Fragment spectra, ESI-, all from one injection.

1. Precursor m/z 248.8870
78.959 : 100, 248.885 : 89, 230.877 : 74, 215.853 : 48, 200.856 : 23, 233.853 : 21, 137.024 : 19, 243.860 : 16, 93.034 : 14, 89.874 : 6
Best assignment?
Likely inorganic or metal-containing ion. Observed at 17.3 min. CE 40.

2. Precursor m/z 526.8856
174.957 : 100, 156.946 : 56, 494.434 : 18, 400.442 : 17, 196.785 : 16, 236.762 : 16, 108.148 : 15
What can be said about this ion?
Likely inorganic or metal-containing ion. Observed at 17.2 min. CE 40.

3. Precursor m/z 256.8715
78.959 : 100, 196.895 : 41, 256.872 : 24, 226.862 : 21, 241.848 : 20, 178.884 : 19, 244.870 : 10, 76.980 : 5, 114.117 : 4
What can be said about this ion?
Likely inorganic or metal-containing ion. The spectrum may be mixed. Observed at 17.3 min. CE 40.

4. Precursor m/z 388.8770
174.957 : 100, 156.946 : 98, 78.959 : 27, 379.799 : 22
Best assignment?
Likely inorganic or metal-containing ion. Observed at 17.2 min. CE 40.

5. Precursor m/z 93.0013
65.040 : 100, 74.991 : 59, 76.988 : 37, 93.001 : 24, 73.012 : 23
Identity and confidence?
Tentative composition C2H5O2S-. This ion alone may not settle the call. The spectrum may be mixed. Observed at 17.2 min. CE 40.

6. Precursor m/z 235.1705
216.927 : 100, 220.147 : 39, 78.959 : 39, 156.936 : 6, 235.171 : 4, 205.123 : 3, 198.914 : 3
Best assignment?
Ion formula C15H23O2-; adduct and structure open. Much of the strong signal is not assigned to this ion. The spectrum may be mixed. Observed at 17.2 min. CE 40.

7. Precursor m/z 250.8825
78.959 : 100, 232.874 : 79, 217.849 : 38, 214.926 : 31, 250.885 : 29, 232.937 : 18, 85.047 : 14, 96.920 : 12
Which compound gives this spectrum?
Likely inorganic or metal-containing ion. Observed at 17.3 min. CE 40.

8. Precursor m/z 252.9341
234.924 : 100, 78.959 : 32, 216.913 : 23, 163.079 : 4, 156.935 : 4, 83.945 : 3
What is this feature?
Likely inorganic or metal-containing ion. Observed at 17.3 min. CE 40.

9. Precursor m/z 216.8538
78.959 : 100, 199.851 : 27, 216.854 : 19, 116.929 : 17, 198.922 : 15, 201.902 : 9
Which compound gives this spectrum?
Likely inorganic or metal-containing ion. The spectrum may be mixed. Observed at 17.2 min. CE 40.

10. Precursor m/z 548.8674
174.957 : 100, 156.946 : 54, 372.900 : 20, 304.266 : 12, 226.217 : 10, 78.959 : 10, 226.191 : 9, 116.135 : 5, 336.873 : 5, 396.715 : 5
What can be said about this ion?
Likely inorganic or metal-containing ion. Observed at 17.2 min. CE 40.

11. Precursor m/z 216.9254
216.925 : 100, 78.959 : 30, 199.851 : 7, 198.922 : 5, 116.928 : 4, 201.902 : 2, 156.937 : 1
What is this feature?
Likely inorganic or metal-containing ion. Observed at 17.2 min. CE 40.

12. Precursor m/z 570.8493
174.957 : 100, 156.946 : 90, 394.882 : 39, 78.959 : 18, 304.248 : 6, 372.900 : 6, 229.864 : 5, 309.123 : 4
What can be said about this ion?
Likely inorganic or metal-containing ion. Observed at 17.2 min. CE 40.

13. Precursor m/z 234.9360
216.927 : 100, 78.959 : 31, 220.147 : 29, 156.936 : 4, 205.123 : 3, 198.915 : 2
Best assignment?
Likely inorganic or metal-containing ion. Observed at 17.3 min. CE 40.

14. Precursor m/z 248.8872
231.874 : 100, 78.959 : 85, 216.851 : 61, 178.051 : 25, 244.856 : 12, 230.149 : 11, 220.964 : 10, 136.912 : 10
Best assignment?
Likely inorganic or metal-containing ion. Observed at 17.2 min. CE 40.

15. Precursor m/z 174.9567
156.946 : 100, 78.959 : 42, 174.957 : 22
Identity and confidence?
Likely Medronic acid, O=P(O)(O)CP(=O)(O)O (CH6O6P2, [M-H]-). Likely class: Organic phosphonic acids and derivatives. Observed at 17.3 min. CE 40.
Chance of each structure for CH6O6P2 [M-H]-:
  Medronic acid, O=P(O)(O)CP(=O)(O)O: 0.81
  none of these: 0.19
Peak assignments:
  78.959: O3P- metaphosphate
  156.946: CH3O5P2- (loss of H2O)
  174.957: CH5O6P2- precursor

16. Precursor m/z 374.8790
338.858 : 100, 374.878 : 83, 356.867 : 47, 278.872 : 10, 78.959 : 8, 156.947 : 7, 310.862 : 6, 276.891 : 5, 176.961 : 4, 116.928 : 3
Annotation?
Likely inorganic or metal-containing ion. Observed at 17.3 min. CE 40.

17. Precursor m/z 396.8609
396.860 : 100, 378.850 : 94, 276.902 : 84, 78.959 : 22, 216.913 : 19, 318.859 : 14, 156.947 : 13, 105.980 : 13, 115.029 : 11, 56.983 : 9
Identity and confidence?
Likely inorganic or metal-containing ion. Observed at 17.3 min. CE 40.

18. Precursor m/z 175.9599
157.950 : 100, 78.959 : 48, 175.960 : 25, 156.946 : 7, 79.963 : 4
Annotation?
Likely inorganic or metal-containing ion. Observed at 17.2 min. CE 40.

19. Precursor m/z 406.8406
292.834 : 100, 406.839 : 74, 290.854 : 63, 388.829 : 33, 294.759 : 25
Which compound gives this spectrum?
Likely inorganic or metal-containing ion. Observed at 17.3 min. CE 40.

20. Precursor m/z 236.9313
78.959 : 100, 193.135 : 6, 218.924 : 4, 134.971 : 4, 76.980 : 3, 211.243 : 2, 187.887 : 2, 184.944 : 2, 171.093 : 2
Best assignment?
Likely inorganic or metal-containing ion. The spectrum may be mixed. Observed at 17.2 min. CE 40.

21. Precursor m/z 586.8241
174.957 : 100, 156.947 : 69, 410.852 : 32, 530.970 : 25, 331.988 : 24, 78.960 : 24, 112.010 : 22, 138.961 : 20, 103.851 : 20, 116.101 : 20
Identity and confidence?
Likely inorganic or metal-containing ion. Observed at 17.2 min. CE 40.

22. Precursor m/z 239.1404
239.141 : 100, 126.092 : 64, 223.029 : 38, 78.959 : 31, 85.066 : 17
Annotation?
Tentative composition C12H19N2O3-. Observed at 17.2 min. CE 40.
Peak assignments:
  85.066: C5H9O- (loss of C7H10N2O2)
  126.092: C7H12NO- (loss of C5H7NO2)
  239.141: C12H19N2O3- precursor

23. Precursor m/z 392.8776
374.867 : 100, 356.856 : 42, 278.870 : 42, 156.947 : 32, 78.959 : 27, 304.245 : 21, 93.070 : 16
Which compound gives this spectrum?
Likely inorganic or metal-containing ion. Observed at 17.2 min. CE 40.

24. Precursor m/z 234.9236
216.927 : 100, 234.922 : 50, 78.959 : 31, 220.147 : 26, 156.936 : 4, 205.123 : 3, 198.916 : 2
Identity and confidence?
Likely inorganic or metal-containing ion. The spectrum may be mixed. Observed at 17.3 min. CE 40.

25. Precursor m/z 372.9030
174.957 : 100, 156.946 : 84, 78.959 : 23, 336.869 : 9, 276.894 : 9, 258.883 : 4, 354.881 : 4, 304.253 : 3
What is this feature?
Likely inorganic or metal-containing ion. Observed at 17.2 min. CE 40.

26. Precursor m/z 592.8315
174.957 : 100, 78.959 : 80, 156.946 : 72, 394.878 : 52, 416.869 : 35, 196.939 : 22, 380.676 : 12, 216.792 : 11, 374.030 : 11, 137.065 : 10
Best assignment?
Likely inorganic or metal-containing ion. Observed at 17.2 min. CE 40.

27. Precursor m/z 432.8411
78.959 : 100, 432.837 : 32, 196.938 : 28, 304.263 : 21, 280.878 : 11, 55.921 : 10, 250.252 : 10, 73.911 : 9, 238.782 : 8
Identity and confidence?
Likely inorganic or metal-containing ion. Observed at 17.3 min. CE 40.

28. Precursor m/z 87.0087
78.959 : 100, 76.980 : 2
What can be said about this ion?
Tentative composition C3H3O3-. Much of the strong signal is not assigned to this ion. The spectrum may be mixed. Observed at 17.3 min. CE 40.

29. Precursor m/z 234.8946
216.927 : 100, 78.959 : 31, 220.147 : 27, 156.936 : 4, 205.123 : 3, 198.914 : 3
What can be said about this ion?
Likely inorganic or metal-containing ion. The spectrum may be mixed. Observed at 17.2 min. CE 40.

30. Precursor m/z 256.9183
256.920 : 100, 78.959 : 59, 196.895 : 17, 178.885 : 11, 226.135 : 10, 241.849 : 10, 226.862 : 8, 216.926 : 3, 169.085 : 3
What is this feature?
Likely inorganic or metal-containing ion. The spectrum may be mixed. Observed at 17.2 min. CE 40.

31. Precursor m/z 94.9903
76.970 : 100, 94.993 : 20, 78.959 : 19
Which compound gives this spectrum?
Tentative composition CH4O3P-. Much of the strong signal is not assigned to this ion. The spectrum may be mixed. Observed at 17.3 min. CE 40.

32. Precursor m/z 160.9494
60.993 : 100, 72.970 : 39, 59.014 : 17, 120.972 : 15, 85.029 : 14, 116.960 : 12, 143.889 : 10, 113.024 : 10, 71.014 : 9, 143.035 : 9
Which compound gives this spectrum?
Mass differences fit CO2 to 116.960. No formula scored well. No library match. Observed at 17.3 min. CE 40.

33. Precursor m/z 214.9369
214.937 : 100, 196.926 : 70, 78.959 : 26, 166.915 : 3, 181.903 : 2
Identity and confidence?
Likely inorganic or metal-containing ion. Observed at 17.1 min. CE 40.

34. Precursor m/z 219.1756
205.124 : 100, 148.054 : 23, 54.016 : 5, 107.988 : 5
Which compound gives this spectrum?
Tentative composition C15H23O-. Much of the strong signal is not assigned to this ion. Observed at 17.2 min. CE 40.

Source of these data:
Instrument: Thermo Q Exactive HF-X Orbitrap
This injection: run type: pooled QC; method: negative ion data-dependent MS/MS; chromatography: HILIC; SeQuant ZIC- pHILIC (150 x 2.1mm,5um); material: Blood (serum)
Data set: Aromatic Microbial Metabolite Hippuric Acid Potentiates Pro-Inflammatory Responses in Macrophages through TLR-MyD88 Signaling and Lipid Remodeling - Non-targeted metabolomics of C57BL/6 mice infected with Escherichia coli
